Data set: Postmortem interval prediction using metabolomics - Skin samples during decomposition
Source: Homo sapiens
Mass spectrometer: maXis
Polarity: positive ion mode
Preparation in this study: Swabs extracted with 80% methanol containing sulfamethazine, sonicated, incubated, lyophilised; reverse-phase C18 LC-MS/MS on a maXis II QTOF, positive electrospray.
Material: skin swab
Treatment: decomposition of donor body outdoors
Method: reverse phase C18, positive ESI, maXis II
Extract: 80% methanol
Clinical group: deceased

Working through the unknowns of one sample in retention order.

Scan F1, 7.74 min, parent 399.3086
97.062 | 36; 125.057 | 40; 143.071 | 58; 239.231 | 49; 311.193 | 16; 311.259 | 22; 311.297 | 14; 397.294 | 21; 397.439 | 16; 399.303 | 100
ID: Unknown.

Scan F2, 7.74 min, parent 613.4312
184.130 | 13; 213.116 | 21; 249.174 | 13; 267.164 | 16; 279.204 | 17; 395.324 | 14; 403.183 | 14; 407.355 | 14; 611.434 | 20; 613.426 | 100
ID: Ion formula probably C32H62NaO9+. Another ion of the same compound would help confirm this.

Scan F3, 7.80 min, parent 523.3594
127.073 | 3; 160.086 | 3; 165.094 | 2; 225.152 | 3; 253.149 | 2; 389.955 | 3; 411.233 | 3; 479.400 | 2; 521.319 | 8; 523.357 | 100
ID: The ion is C28H52NaO7+. Another ion of the same compound would help confirm this.

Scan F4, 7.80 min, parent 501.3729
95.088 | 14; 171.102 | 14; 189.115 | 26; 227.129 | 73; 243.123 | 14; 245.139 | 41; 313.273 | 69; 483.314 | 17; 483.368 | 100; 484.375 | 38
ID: Ion formula probably C28H53O7+.
Peak assignments: 171.102 C9H15O3+; 227.129 C12H19O4+; 243.123 C12H19O5+; 245.139 C12H21O5+; 313.273 C19H37O3+; 483.368 C28H51O6+

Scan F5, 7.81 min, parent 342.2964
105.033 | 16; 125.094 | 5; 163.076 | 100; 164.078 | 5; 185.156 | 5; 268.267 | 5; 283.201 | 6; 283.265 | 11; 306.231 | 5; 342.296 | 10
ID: Candidate ion formulas, none certain: C20H40NO3+, score 0.21.

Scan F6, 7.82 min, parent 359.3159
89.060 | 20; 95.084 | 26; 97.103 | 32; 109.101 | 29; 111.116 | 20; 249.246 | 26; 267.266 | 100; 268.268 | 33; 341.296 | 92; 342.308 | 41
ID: Ion formula probably C21H43O4+. Much of the strong signal is not assigned to this ion.

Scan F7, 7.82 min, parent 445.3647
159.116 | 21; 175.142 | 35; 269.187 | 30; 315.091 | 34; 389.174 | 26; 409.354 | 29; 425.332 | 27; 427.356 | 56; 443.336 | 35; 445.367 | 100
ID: Ion formula probably C29H49O3+. Much of the strong signal is not assigned to this ion.

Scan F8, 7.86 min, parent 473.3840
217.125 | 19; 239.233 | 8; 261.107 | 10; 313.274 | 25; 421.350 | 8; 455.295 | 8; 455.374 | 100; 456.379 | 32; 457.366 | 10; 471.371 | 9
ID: Ion formula probably C27H53O6+.
Peak assignments: 313.274 C19H37O3+; 421.350 C23H49O6+; 455.374 C27H51O5+
